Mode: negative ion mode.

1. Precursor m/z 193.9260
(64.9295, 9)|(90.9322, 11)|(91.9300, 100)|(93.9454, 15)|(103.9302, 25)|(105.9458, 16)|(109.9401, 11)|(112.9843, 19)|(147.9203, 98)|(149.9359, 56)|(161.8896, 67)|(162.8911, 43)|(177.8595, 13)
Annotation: Likely inorganic or metal-containing ion. Confidence 0.80. The spectrum may be mixed. Retention time: 2187 s. CE 21.5.

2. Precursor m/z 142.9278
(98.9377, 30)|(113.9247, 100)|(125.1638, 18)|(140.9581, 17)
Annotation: Likely inorganic or metal-containing ion. Confidence 0.65. The spectrum may be mixed. Retention time: 2187 s. CE 21.5.

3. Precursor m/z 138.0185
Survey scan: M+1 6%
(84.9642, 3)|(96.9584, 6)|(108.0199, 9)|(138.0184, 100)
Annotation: Likely inorganic or metal-containing ion. This scan alone may not settle the call. Confidence 0.78. Retention time: 2187 s. CE 21.5.

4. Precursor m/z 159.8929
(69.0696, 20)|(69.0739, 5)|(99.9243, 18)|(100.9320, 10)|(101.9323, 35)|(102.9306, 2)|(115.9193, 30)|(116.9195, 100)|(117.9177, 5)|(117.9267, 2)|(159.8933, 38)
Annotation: Likely inorganic or metal-containing ion. Confidence 0.80. The spectrum may be mixed. Retention time: 2188 s. CE 21.5.

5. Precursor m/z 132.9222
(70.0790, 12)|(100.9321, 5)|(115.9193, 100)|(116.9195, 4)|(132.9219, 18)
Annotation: Likely inorganic or metal-containing ion. This scan alone may not settle the call. Confidence 0.78. Retention time: 2189 s. CE 21.5.

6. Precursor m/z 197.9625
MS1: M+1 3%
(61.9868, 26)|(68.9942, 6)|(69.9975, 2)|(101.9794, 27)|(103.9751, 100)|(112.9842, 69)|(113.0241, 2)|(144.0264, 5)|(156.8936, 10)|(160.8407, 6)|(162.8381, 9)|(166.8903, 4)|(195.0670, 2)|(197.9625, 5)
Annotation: Likely inorganic or metal-containing ion. Confidence 0.80. Retention time: 2191 s. CE 21.5.

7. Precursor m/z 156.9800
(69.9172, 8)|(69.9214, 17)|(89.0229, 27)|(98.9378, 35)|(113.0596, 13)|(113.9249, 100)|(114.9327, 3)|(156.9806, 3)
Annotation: Likely inorganic or metal-containing ion. Confidence 0.80. The spectrum may be mixed. Retention time: 2191 s. CE 21.5.

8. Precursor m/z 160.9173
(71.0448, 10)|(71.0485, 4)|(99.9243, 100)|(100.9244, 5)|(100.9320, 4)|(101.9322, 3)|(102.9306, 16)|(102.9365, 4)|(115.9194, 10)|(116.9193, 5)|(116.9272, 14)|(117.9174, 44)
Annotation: Likely inorganic or metal-containing ion. Confidence 0.80. The spectrum may be mixed. Retention time: 2191 s. CE 21.5.

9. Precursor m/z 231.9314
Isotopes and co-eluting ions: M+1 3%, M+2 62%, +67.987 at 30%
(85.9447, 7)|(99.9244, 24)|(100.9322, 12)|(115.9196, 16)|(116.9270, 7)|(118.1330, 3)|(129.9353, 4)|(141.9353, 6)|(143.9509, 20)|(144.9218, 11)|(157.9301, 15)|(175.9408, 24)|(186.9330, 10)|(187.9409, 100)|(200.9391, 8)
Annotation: Likely inorganic or metal-containing ion. Confidence 0.80. Retention time: 2192 s. CE 21.5.

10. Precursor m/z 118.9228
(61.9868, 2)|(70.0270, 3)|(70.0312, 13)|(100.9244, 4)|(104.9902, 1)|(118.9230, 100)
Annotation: Likely inorganic or metal-containing ion. This scan alone may not settle the call. Confidence 0.78. Retention time: 2193 s. CE 21.5.

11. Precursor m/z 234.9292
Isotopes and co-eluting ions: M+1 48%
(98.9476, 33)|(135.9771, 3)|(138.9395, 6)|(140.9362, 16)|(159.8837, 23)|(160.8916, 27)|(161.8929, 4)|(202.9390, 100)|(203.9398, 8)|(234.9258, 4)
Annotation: Likely inorganic or metal-containing ion. Confidence 0.80. Retention time: 2194 s. CE 21.5.

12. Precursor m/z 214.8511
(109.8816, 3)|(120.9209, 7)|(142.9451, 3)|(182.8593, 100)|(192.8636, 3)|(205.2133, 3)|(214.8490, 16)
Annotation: Likely inorganic or metal-containing ion. Confidence 0.65. The spectrum may be mixed. Retention time: 2194 s. CE 21.5.

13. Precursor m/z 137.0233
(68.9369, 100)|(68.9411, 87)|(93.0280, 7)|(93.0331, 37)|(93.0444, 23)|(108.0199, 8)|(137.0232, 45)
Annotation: Likely inorganic or metal-containing ion. Confidence 0.80. The spectrum may be mixed. Retention time: 2194 s. CE 21.5.

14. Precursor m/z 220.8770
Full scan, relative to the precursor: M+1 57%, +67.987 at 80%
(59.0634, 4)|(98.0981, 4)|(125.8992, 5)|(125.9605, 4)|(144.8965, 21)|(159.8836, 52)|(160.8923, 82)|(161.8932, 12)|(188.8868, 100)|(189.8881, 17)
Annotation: Likely inorganic or metal-containing ion. Confidence 0.80. Retention time: 2196 s. CE 21.5.

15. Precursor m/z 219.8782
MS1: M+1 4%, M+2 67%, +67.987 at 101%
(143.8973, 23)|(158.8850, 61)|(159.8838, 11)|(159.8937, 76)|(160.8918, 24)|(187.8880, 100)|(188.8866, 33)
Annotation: Likely inorganic or metal-containing ion. Confidence 0.80. Retention time: 2196 s. CE 21.5.

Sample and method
Source: Solanum lycopersicum
Mass spectrometer: Thermo Q Exactive Plus Orbitrap
Method: C30 reversed phase, negative mode
Treatment: control (no waterlogging)
Strain: Moneymaker
Material: roots
Extract: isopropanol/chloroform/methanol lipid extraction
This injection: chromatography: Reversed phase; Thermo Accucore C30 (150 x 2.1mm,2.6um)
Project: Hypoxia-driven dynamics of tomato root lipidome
